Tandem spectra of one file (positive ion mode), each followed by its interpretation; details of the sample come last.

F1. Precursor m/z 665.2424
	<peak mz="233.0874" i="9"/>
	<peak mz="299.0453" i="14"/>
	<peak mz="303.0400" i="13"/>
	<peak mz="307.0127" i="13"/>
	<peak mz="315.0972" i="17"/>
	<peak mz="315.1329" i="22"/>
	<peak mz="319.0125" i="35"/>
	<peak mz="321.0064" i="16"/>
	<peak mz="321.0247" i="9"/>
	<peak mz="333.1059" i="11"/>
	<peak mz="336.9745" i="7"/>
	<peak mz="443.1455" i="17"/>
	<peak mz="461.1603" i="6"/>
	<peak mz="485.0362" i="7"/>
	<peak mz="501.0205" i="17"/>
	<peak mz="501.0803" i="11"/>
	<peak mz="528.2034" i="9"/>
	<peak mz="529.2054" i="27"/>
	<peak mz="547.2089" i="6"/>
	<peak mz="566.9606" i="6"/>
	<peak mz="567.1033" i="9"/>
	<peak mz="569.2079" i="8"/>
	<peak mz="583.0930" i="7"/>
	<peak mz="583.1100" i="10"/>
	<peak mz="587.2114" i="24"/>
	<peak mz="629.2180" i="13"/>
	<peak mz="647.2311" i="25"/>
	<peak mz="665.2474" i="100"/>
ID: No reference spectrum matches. No confident formula. Retention time: 0.5 min.

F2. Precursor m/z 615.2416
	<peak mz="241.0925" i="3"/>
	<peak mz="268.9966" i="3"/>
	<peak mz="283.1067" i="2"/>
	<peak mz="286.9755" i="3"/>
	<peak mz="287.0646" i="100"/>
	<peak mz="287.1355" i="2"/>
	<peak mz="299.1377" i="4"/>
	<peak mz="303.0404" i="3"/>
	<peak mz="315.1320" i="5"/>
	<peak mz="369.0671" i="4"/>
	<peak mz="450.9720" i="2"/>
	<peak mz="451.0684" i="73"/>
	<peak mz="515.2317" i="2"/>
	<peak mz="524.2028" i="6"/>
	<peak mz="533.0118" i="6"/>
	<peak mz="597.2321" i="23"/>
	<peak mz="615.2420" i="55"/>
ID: Likely formula C33H34N4O8 ([M+H]+, ion C33H35N4O8+). This scan alone may not settle the call. Retention time: 0.4 min.
Fragment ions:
- m/z 287.0646 C11H13NO8+•
- m/z 524.2028 C27H30N3O8+ (C6H5N lost)
- m/z 597.2321 C33H33N4O7+ (H2O lost)
- m/z 615.2420 C33H35N4O8+ precursor

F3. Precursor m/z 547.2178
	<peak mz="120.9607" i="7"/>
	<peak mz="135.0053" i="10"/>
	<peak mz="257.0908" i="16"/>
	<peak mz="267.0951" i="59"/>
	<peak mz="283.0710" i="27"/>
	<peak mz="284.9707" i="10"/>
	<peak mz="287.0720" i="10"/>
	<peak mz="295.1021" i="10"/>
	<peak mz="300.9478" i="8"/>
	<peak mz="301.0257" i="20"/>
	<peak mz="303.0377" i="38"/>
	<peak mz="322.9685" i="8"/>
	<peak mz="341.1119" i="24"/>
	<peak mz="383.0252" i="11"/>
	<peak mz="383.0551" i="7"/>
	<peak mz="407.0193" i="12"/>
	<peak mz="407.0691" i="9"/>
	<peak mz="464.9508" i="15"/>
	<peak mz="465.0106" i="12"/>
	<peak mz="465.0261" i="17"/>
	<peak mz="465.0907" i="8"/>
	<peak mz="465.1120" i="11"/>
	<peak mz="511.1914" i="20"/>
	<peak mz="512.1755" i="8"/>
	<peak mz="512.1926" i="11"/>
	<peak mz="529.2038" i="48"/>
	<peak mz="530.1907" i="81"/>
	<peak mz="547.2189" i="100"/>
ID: Ion formula probably C29H31N4O7+. This scan alone may not settle the call. Retention time: 0.4 min.
Fragment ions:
- m/z 257.0908 C11H15NO6+•
- m/z 267.0951 C7H15N4O7+
- m/z 283.0710 C15H11N2O4+
- m/z 287.0720 C19H11O3+
- m/z 341.1119 C18H17N2O5+
- m/z 530.1907 C29H28N3O7+ (NH3 lost)
- m/z 547.2189 C29H31N4O7+ precursor

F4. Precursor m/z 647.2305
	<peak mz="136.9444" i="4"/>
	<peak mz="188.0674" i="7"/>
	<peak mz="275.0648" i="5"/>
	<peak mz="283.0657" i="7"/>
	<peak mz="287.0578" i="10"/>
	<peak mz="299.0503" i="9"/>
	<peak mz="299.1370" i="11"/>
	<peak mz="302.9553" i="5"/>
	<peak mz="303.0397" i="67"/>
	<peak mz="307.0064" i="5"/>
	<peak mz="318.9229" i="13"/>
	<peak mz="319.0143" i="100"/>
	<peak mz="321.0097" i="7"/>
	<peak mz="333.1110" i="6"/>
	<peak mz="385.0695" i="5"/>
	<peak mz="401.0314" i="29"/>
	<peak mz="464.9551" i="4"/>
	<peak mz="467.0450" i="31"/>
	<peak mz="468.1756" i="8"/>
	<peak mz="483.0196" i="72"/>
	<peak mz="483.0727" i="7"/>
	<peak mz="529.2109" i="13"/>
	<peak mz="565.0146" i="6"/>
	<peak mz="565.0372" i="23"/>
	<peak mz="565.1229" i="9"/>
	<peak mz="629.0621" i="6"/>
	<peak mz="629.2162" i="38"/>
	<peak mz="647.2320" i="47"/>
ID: Ion formula probably C30H40NaO14+. Retention time: 0.5 min.

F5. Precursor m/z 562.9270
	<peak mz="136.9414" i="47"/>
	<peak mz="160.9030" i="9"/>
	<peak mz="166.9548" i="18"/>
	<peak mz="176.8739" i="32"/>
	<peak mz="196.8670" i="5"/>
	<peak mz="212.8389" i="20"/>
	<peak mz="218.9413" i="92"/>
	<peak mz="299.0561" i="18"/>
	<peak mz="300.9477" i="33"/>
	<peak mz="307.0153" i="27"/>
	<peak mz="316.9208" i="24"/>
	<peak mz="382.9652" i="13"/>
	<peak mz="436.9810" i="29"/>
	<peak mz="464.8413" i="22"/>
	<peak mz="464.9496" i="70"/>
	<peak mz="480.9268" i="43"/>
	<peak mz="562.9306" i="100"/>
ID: Reads as inorganic or metal-containing ion. Retention time: 0.5 min.

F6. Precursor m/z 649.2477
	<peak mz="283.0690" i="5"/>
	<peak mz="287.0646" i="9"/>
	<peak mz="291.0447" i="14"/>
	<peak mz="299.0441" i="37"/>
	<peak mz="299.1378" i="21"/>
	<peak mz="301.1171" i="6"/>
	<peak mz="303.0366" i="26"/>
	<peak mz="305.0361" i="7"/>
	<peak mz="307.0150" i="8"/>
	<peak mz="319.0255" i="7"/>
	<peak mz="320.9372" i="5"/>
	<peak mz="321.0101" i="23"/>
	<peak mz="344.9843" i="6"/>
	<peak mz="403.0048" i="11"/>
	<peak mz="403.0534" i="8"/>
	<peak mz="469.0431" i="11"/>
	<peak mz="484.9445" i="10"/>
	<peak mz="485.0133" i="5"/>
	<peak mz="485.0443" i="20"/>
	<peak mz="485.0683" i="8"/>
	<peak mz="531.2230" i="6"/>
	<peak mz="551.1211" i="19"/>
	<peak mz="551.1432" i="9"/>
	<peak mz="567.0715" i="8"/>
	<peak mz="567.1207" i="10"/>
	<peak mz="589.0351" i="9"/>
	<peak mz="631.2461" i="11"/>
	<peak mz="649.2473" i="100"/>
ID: Ion formula probably C33H37N4O10+. This scan alone may not settle the call. Retention time: 0.5 min.
Fragment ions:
- m/z 287.0646 C11H13NO8+•
- m/z 299.1378 C14H21NO6+•
- m/z 301.1171 C13H19NO7+•
- m/z 303.0366 C12H7N4O6+
- m/z 403.0534 C16H11N4O9+
- m/z 551.1432 C26H23N4O10+ (C7H14 lost)
- m/z 649.2473 C33H37N4O10+ precursor

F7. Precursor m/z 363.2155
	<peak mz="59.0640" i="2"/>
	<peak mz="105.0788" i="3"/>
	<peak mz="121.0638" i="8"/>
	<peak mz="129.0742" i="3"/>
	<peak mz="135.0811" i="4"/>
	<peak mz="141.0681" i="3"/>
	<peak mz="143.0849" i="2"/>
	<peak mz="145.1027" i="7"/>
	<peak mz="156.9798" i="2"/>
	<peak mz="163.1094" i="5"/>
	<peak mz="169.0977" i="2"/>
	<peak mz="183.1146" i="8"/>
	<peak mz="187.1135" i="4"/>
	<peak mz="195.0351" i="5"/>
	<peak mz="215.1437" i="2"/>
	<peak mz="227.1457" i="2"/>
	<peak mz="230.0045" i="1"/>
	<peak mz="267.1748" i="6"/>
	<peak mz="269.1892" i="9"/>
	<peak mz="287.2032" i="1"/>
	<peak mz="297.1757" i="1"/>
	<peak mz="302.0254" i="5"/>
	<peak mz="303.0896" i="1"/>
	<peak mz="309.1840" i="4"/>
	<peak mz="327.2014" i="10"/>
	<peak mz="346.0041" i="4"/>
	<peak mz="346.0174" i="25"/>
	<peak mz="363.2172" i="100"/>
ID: Ion formula probably C21H31O5+. Retention time: 0.5 min.

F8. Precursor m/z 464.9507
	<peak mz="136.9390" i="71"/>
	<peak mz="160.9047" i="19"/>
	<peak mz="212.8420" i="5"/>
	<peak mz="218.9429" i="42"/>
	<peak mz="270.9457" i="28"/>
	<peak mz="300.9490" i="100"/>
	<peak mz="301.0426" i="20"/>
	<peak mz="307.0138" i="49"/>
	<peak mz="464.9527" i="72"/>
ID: Reads as inorganic or metal-containing ion. Retention time: 0.5 min.

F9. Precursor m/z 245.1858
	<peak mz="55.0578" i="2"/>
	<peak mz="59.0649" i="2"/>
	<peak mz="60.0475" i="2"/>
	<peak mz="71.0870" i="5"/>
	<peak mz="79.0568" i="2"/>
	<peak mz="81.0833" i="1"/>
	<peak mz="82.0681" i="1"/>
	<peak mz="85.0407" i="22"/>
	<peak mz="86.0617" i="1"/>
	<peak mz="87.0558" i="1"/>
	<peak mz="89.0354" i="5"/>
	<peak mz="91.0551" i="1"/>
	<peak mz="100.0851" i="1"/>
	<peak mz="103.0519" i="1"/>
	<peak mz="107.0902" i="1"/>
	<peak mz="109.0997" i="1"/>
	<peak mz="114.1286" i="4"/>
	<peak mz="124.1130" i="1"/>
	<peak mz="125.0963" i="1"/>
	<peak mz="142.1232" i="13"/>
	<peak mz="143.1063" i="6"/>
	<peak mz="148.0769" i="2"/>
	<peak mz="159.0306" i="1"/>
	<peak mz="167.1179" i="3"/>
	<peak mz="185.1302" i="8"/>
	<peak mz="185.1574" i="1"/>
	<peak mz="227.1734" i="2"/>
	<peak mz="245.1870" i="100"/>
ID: Ion formula probably C12H25N2O3+. Retention time: 0.6 min.

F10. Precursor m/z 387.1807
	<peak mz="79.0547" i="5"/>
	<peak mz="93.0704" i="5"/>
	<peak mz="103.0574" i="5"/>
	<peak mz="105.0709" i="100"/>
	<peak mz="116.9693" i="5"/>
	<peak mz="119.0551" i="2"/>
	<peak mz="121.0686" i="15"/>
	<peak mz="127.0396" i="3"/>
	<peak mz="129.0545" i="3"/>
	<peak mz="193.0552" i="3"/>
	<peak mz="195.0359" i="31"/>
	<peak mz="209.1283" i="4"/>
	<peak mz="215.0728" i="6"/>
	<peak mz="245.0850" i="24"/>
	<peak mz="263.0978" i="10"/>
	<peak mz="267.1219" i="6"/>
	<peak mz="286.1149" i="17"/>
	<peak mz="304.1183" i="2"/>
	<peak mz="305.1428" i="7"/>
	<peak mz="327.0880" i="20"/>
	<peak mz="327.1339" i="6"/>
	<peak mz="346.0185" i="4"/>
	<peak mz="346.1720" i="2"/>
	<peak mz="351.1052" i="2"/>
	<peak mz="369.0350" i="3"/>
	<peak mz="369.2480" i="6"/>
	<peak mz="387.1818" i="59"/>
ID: Ion formula C22H27O6+; adduct and structure open. This scan alone may not settle the call. Retention time: 0.6 min.

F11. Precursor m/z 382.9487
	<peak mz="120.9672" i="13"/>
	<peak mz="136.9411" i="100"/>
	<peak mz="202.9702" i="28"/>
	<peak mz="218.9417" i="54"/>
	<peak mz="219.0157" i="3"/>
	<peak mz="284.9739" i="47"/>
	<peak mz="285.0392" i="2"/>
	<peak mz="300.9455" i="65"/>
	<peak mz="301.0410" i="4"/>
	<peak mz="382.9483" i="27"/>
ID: Reads as inorganic or metal-containing ion. Retention time: 0.5 min.

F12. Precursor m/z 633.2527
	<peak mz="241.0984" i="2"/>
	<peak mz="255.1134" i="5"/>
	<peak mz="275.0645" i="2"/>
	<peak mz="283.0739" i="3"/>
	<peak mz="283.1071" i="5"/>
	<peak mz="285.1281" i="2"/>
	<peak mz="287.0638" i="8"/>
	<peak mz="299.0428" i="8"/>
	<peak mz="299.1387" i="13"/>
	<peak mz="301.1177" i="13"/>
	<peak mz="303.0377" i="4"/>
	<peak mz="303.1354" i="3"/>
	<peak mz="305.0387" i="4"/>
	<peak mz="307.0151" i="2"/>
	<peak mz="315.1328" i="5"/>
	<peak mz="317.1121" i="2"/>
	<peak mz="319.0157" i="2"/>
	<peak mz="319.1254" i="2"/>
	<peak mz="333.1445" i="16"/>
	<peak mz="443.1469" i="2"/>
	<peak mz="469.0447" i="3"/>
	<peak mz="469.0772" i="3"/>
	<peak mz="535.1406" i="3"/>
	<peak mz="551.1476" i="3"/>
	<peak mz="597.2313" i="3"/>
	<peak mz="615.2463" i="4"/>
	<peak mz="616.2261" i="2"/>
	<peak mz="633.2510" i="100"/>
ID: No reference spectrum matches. No confident formula. Precursor loses NH3 to 616.2261, 2 H2O to 597.2313. Retention time: 0.4 min.

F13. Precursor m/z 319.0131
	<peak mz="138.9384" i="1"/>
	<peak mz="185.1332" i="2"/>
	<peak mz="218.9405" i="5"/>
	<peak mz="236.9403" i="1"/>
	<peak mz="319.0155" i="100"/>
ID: Reads as inorganic or metal-containing ion. Retention time: 0.5 min.

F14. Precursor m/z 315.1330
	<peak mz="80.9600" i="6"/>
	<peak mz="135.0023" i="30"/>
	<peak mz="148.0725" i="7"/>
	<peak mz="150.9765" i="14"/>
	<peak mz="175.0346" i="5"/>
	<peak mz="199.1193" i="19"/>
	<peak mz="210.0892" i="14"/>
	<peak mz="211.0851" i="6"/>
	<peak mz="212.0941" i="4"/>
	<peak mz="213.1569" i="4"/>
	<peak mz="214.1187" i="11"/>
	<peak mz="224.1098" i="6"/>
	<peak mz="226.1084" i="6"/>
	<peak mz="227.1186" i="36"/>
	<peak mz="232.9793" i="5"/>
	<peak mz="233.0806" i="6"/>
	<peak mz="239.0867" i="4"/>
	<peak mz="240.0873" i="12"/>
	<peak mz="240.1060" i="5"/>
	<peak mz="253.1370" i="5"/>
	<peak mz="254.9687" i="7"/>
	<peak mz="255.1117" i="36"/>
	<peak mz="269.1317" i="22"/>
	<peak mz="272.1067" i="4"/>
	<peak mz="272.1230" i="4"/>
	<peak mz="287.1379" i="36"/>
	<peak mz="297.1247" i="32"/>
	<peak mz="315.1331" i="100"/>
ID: Ion formula C17H19N2O4+; adduct and structure open. This scan alone may not settle the call. Retention time: 0.4 min.

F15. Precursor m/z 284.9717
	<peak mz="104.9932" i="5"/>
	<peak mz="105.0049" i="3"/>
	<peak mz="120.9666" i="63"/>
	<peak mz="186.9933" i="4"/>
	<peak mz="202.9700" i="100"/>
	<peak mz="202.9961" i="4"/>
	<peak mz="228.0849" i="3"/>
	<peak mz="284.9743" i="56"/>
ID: Reads as inorganic or metal-containing ion. Retention time: 0.5 min.

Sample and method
Species: Homo sapiens
Method: QTOF positive mode
Material: plasma
Dataset: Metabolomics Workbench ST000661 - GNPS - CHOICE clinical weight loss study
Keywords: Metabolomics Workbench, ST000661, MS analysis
